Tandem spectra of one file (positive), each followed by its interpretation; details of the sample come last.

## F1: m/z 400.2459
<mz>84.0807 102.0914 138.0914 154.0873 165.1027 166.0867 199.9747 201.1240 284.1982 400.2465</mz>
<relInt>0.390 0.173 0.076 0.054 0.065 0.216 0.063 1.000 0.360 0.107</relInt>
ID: Fragments with one fitting formula: 166.0867 C9H12NO2+, 165.1027 C9H13N2O+, 138.0914 C8H12NO+, 102.0914 C5H12NO+, 84.0807 C5H10N+. Commonly read as 84.0807 (lysine or pipecolate immonium), though other structures fit. Formula candidates: C19H34N3O6+ (89% of fragment height). Eluted at 2.4 min.

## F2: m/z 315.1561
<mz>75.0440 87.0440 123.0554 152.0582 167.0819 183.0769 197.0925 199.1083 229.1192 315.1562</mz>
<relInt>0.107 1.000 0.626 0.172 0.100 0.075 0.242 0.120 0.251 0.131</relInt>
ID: Fragments with one fitting formula: 167.0819 C8H11N2O2+, 123.0554 C6H7N2O+, 87.0440 C4H7O2+, 75.0440 C3H7O2+. Formula candidates: C14H23N2O6+ (96% of fragment height). Eluted at 2.4 min.

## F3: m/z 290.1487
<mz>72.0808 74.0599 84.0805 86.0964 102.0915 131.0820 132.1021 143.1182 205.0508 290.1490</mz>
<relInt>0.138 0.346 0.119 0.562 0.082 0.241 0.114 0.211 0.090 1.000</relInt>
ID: Fragments with one fitting formula: 143.1182 C7H15N2O+, 132.1021 C6H14NO2+, 131.0820 C5H11N2O2+, 102.0915 C5H12NO+, 86.0964 C5H12N+, 84.0805 C5H10N+, 74.0599 C3H8NO+, 72.0808 C4H10N+. Commonly read as 86.0964 (leucine or isoleucine immonium), 84.0805 (lysine or pipecolate immonium), though other structures fit. Eluted at 2.4 min.

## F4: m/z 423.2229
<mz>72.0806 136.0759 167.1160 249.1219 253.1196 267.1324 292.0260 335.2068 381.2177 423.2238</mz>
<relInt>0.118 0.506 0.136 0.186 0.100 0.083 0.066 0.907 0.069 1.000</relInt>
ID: Fragments with one fitting formula: 136.0759 C8H10NO+, 72.0806 C4H10N+. Commonly read as 136.0759 (tyrosine immonium), though other structures fit. Eluted at 2.4 min.

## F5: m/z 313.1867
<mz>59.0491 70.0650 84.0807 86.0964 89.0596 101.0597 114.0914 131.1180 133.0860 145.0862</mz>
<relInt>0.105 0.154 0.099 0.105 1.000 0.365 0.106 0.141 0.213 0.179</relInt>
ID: Fragments with one fitting formula: 133.0860 C6H13O3+, 131.1180 C6H15N2O+, 114.0914 C6H12NO+, 101.0597 C5H9O2+, 89.0596 C4H9O2+, 86.0964 C5H12N+, 84.0807 C5H10N+, 70.0650 C4H8N+, 59.0491 C3H7O+. Commonly read as 133.0860 (polyethylene glycol unit), 89.0596 (polyethylene glycol unit), 70.0650 (proline immonium), though other structures fit. Eluted at 2.4 min.

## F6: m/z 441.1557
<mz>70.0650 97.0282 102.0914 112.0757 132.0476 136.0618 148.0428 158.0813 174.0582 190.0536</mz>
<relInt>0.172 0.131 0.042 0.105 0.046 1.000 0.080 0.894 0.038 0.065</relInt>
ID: Fragments with one fitting formula: 158.0813 C7H12NO3+, 136.0618 C5H6N5+, 112.0757 C6H10NO+, 97.0282 C5H5O2+, 70.0650 C4H8N+. Commonly read as 136.0618 (protonated adenine), 70.0650 (proline immonium), though other structures fit. Formula candidates: C17H25N6O6S+ (94% of fragment height). Eluted at 2.4 min.

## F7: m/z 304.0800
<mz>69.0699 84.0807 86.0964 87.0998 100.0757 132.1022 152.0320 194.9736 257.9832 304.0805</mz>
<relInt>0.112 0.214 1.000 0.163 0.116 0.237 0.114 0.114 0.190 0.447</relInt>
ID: [M+Na]+ of C13H15NO6; a weak lead is 4-Hydroxyphenylacetylglutamate, O=C(O)CCC(NC(=O)Cc1ccc(O)cc1)C(=O)O or something close to it. Likely class: Carboxylic acids and derivatives. This ion alone may not settle the call. (p = 0.51). Eluted at 2.4 min.
Fragment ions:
  304.0805 = C13H15NNaO6+ (precursor)
  152.0320 = C5H7NNaO3+
  100.0757 = C5H10NO+
  86.0964 = C5H12N+
  84.0807 = C5H10N+
  69.0699 = C5H9+

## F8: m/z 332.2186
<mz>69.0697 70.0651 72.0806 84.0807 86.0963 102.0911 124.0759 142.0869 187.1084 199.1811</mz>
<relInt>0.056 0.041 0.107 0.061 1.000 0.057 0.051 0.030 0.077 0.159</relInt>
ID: Likely formula C15H29N3O5 ([M+H]+, ion C15H30N3O5+). Likely class: Polypeptides. (p = 0.95). Eluted at 2.4 min.
Possible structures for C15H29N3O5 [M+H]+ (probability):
  Ile-Ile-Ser, CCC(C)C(N)C(=O)NC(C(=O)NC(CO)C(=O)O)C(C)CC 0.09
  Ile-Leu-Ser, CCC(C)C(N)C(=O)NC(CC(C)C)C(=O)NC(CO)C(=O)O 0.08
  Leu-Ile-Ser, CCC(C)C(NC(=O)C(N)CC(C)C)C(=O)NC(CO)C(=O)O 0.07
  Leu-Leu-Ser, CC(C)CC(N)C(=O)NC(CC(C)C)C(=O)NC(CO)C(=O)O 0.05
  not listed 0.71
Fragment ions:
  199.1811 = C11H23N2O+
  187.1084 = C8H15N2O3+
  124.0759 = C7H10NO+
  102.0911 = C5H12NO+
  86.0963 = C5H12N+
  84.0807 = C5H10N+
  72.0806 = C4H10N+
  70.0651 = C4H8N+
  69.0697 = C5H9+

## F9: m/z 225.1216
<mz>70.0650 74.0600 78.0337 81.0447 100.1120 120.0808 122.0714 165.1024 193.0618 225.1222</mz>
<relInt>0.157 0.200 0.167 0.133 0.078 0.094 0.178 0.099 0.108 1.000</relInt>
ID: Likely formula C9H18N2O3 ([M+Na]+, ion C9H18N2NaO3+). This ion alone may not settle the call. (p = 0.85). Eluted at 2.4 min.
Fragment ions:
  225.1222 = C9H18N2NaO3+ (precursor)
  165.1024 = C9H13N2O+
  120.0808 = C8H10N+
  100.1120 = C6H14N+
  81.0447 = C4H5N2+
  78.0337 = C5H4N+
  74.0600 = C3H8NO+
  70.0650 = C4H8N+

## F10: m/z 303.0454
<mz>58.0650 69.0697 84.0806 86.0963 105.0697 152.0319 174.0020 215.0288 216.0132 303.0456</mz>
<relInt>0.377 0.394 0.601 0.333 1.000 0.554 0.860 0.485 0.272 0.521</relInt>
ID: Precursor loses C5H7NO3 to 174.0020. Fragments with one fitting formula: 105.0697 C8H9+, 86.0963 C5H12N+, 84.0806 C5H10N+, 69.0697 C5H9+, 58.0650 C3H8N+. Commonly read as 86.0963 (leucine or isoleucine immonium), 84.0806 (lysine or pipecolate immonium), though other structures fit. Eluted at 2.4 min.

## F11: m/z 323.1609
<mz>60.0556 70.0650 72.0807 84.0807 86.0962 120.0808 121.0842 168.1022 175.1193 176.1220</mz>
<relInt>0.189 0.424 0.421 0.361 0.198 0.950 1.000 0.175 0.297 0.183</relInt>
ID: Likely formula C16H22N2O5 ([M+H]+, ion C16H23N2O5+). Likely class: Carboxylic acids and derivatives. (p = 0.81). Eluted at 2.4 min.
Fragment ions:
  168.1022 = C9H14NO2+
  120.0808 = C8H10N+
  86.0962 = C5H12N+
  84.0807 = C5H10N+
  72.0807 = C4H10N+
  70.0650 = C4H8N+

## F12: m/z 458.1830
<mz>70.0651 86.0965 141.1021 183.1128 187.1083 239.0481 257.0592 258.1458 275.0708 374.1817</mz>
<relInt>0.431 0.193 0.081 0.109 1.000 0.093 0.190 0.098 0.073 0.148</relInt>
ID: Fragments with one fitting formula: 141.1021 C7H13N2O+, 86.0965 C5H12N+, 70.0651 C4H8N+. Commonly read as 86.0965 (leucine or isoleucine immonium), 70.0651 (proline immonium), though other structures fit. Formula candidates: C25H24N5O4+ (89% of fragment height). Eluted at 2.4 min.

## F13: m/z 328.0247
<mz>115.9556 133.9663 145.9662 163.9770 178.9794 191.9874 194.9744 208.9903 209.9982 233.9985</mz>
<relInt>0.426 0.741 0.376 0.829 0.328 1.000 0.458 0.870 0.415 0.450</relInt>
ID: Likely inorganic or metal-containing ion. (p = 0.65). Eluted at 2.4 min.

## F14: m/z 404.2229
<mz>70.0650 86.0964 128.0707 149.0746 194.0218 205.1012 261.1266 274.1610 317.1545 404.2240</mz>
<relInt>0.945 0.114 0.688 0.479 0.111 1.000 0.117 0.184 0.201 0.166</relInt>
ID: Fragments with one fitting formula: 128.0707 C6H10NO2+, 86.0964 C5H12N+, 70.0650 C4H8N+. Commonly read as 70.0650 (proline immonium), though other structures fit. Formula candidates: C18H34N3O5S+ (100% of fragment height). Eluted at 2.4 min.

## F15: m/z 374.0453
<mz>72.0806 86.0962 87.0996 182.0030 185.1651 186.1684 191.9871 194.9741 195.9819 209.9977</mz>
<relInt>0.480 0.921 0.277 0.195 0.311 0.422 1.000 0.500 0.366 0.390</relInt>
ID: Fragments with one fitting formula: 86.0962 C5H12N+, 72.0806 C4H10N+. Commonly read as 86.0962 (leucine or isoleucine immonium), though other structures fit. Formula candidates: C16H12N3O6S+ (63% of fragment height). Eluted at 2.5 min.

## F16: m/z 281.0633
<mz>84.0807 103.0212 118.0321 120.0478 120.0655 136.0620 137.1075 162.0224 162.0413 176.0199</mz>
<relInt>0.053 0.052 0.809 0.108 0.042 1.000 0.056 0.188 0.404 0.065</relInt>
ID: Fragments with one fitting formula: 162.0413 C6H4N5O+, 136.0620 C5H6N5+. Commonly read as 136.0620 (protonated adenine), though other structures fit. Eluted at 2.5 min.

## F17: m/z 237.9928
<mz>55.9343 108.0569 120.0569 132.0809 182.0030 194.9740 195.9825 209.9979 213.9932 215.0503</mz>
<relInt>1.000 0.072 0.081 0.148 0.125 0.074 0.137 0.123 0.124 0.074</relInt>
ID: Precursor loses CO to 209.9979, C2H2O to 195.9825. Eluted at 2.5 min.

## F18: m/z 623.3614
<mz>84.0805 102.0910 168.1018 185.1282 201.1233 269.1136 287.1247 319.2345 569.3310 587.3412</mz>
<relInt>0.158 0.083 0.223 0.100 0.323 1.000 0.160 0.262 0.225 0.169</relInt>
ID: Precursor loses 2 H2O to 587.3412. Fragments with one fitting formula: 84.0805 C5H10N+. Commonly read as 84.0805 (lysine or pipecolate immonium), though other structures fit. Eluted at 2.5 min.

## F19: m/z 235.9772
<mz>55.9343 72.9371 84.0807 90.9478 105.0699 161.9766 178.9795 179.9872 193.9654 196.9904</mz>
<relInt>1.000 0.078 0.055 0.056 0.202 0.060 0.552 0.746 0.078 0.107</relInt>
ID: Likely inorganic or metal-containing ion. (p = 0.65). Eluted at 2.5 min.

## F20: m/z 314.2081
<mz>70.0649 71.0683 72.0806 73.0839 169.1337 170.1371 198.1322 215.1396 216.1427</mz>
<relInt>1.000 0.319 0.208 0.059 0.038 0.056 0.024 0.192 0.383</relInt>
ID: [M+H]+ of C15H27N3O4; a weak lead is Val-Pro-Val, CC(C)C(N)C(=O)N1CCCC1C(=O)NC(C(=O)O)C(C)C or something close to it. (p = 0.52). Eluted at 2.5 min.
Possible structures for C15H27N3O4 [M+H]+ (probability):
  Val-Pro-Val, CC(C)C(N)C(=O)N1CCCC1C(=O)NC(C(=O)O)C(C)C 0.52
  not listed 0.48
Fragment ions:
  215.1396 = C10H19N2O3+
  72.0806 = C4H10N+
  70.0649 = C4H8N+

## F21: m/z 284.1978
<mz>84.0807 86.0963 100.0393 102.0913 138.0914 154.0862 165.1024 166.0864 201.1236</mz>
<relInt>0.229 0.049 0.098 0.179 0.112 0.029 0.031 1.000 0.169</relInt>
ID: Fragments with one fitting formula: 138.0914 C8H12NO+, 102.0913 C5H12NO+, 100.0393 C4H6NO2+, 84.0807 C5H10N+. Commonly read as 84.0807 (lysine or pipecolate immonium), though other structures fit. Formula candidates: C14H26N3O3+ (100% of fragment height). Eluted at 2.5 min.

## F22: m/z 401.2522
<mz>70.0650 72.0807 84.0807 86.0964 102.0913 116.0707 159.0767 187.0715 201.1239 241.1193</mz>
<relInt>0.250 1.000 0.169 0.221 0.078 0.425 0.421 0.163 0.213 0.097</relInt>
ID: Fragments with one fitting formula: 159.0767 C6H11N2O3+, 116.0707 C5H10NO2+, 102.0913 C5H12NO+, 86.0964 C5H12N+, 84.0807 C5H10N+, 72.0807 C4H10N+, 70.0650 C4H8N+. Commonly read as 86.0964 (leucine or isoleucine immonium), 84.0807 (lysine or pipecolate immonium), 70.0650 (proline immonium), though other structures fit. Formula candidates: C17H33N6O5+ (94% of fragment height). Eluted at 2.5 min.

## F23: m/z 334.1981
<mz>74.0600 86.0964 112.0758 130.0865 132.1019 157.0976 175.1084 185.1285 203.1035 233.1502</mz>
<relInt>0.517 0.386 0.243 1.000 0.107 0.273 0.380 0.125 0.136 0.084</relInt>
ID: [M+H]+ of C14H27N3O6; a weak lead is Thr-Thr-Leu, CC(C)CC(NC(=O)C(NC(=O)C(N)C(C)O)C(C)O)C(=O)O or something close to it. Likely class: Polypeptides. (p = 0.51). Eluted at 2.5 min.
Possible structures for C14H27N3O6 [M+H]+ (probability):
  Thr-Thr-Leu, CC(C)CC(NC(=O)C(NC(=O)C(N)C(C)O)C(C)O)C(=O)O 0.15
  Thr-Thr-Ile, CCC(C)C(NC(=O)C(NC(=O)C(N)C(C)O)C(C)O)C(=O)O 0.11
  not listed 0.74
Fragment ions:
  233.1502 = C10H21N2O4+
  203.1035 = C8H15N2O4+
  185.1285 = C9H17N2O2+
  175.1084 = C7H15N2O3+
  157.0976 = C7H13N2O2+
  132.1019 = C6H14NO2+
  130.0865 = C6H12NO2+
  112.0758 = C6H10NO+
  86.0964 = C5H12N+
  74.0600 = C3H8NO+

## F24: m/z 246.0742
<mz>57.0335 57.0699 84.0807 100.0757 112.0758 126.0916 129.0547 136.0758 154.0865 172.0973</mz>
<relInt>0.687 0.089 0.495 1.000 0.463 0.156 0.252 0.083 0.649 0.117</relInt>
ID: Fragments with one fitting formula: 154.0865 C8H12NO2+, 136.0758 C8H10NO+, 129.0547 C6H9O3+, 126.0916 C7H12NO+, 112.0758 C6H10NO+, 100.0757 C5H10NO+, 84.0807 C5H10N+, 57.0699 C4H9+, 57.0335 C3H5O+. Commonly read as 84.0807 (lysine or pipecolate immonium), though other structures fit. Formula candidates: C8H17KNO5+ (88% of fragment height). Eluted at 2.5 min.

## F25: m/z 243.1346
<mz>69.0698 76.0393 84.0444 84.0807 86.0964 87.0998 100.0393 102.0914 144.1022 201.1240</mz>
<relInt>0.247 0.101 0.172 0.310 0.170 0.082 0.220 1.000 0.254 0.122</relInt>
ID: [M+H]+ of C11H18N2O4; a weak lead is UNII-73HDP58ZFK, CC(=O)N(O)CCCCCN1C(=O)CCC1=O or something close to it. (p = 0.50). Eluted at 2.6 min.
Possible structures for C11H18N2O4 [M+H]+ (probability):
  UNII-73HDP58ZFK, CC(=O)N(O)CCCCCN1C(=O)CCC1=O 0.25
  not listed 0.75
Fragment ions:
  201.1240 = C9H17N2O3+
  144.1022 = C7H14NO2+
  102.0914 = C5H12NO+
  100.0393 = C4H6NO2+
  86.0964 = C5H12N+
  84.0807 = C5H10N+
  84.0444 = C4H6NO+
  76.0393 = C2H6NO2+
  69.0698 = C5H9+

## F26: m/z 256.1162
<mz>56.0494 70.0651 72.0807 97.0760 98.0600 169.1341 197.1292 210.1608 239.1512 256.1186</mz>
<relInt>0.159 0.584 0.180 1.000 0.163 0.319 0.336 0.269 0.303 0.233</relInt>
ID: Ion formula probably C10H19NNaO5+. This ion alone may not settle the call. Eluted at 2.6 min.

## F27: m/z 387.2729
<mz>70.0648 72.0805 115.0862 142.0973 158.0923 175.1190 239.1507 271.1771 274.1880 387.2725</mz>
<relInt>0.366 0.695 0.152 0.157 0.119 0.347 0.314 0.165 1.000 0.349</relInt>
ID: Likely formula C17H34N6O4 ([M+H]+, ion C17H35N6O4+). Likely class: Polypeptides. (p = 0.96). Eluted at 2.6 min.
Possible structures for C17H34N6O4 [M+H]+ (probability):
  Val-Arg-Ile, CCC(C)C(NC(=O)C(CCCN=C(N)N)NC(=O)C(N)C(C)C)C(=O)O 0.10
  Val-Arg-Leu, CC(C)CC(NC(=O)C(CCCN=C(N)N)NC(=O)C(N)C(C)C)C(=O)O 0.09
  not listed 0.81
Fragment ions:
  387.2725 = C17H35N6O4+ (precursor)
  274.1880 = C11H24N5O3+
  271.1771 = C12H23N4O3+
  239.1507 = C11H19N4O2+
  175.1190 = C6H15N4O2+
  158.0923 = C6H12N3O2+
  142.0973 = C6H12N3O+
  115.0862 = C5H11N2O+
  72.0805 = C4H10N+
  70.0648 = C4H8N+

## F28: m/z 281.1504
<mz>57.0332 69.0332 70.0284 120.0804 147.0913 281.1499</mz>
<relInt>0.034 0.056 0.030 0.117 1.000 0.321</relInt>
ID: Ion formula probably C14H21N2O4+. (p = 0.77). Eluted at 2.6 min.
Fragment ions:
  281.1499 = C14H21N2O4+ (precursor)
  147.0913 = C9H11N2+
  120.0804 = C8H10N+
  69.0332 = C4H5O+

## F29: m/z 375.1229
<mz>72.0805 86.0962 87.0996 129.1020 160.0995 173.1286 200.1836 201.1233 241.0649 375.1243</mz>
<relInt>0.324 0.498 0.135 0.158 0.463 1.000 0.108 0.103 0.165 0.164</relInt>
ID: Fragments with one fitting formula: 173.1286 C8H17N2O2+, 129.1020 C6H13N2O+, 86.0962 C5H12N+, 72.0805 C4H10N+. Commonly read as 86.0962 (leucine or isoleucine immonium), though other structures fit. Formula candidates: C15H23N2O7S+ (88% of fragment height). Eluted at 2.6 min.

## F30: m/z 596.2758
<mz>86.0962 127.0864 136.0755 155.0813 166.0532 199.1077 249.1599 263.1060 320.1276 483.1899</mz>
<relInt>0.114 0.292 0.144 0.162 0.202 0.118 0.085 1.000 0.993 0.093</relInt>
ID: Fragments with one fitting formula: 155.0813 C7H11N2O2+, 136.0755 C8H10NO+, 127.0864 C6H11N2O+, 86.0962 C5H12N+. Formula candidates: C35H38N3O6+ (91% of fragment height). Eluted at 2.6 min.

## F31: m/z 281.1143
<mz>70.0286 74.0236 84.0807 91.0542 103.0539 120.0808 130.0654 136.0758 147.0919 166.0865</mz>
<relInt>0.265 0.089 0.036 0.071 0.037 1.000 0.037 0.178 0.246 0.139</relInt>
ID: Likely Asp-Phe, NC(CC(=O)O)C(=O)NC(Cc1ccccc1)C(=O)O or a close isomer (C13H16N2O5, [M+H]+). (p = 0.72). Eluted at 2.6 min.
Possible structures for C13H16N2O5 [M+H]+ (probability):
  beta-aspartyl-phenylalanine, NC(CC(=O)NC(Cc1ccccc1)C(=O)O)C(=O)O 0.12
  Asp-Phe, NC(CC(=O)O)C(=O)NC(Cc1ccccc1)C(=O)O 0.09
  not listed 0.79
Fragment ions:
  166.0865 = C9H12NO2+
  147.0919 = C9H11N2+
  136.0758 = C8H10NO+
  120.0808 = C8H10N+
  91.0542 = C7H7+
  74.0236 = C2H4NO2+
  70.0286 = C3H4NO+

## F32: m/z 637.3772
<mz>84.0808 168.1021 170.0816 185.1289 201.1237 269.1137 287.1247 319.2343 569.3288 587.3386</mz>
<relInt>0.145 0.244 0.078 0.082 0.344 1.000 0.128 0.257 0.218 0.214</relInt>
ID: Fragments with one fitting formula: 170.0816 C8H12NO3+, 84.0808 C5H10N+. Eluted at 2.6 min.

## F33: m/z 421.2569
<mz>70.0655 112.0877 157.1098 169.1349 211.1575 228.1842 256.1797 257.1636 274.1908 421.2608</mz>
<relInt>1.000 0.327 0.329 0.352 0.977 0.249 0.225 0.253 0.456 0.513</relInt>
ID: Fragments with one fitting formula: 70.0655 C4H8N+. Commonly read as 70.0655 (proline immonium), though other structures fit. Eluted at 2.6 min.

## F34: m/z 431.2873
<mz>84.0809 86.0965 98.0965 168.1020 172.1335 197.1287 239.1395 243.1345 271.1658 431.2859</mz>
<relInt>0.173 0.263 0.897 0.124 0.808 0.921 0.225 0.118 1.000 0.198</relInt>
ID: Fragments with one fitting formula: 172.1335 C9H18NO2+, 98.0965 C6H12N+, 86.0965 C5H12N+, 84.0809 C5H10N+. Commonly read as 86.0965 (leucine or isoleucine immonium), 84.0809 (lysine or pipecolate immonium), though other structures fit. Formula candidates: C20H39N4O6+ (97% of fragment height). Eluted at 2.6 min.

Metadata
Organism or sample type: Streptomyces coelicolor
MS platform: Orbitrap ID-X
Study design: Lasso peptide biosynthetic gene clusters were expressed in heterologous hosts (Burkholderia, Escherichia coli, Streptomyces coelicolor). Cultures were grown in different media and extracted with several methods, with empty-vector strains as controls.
Extract: butanol
Method: Orbitrap ID-X LC-MS/MS
Data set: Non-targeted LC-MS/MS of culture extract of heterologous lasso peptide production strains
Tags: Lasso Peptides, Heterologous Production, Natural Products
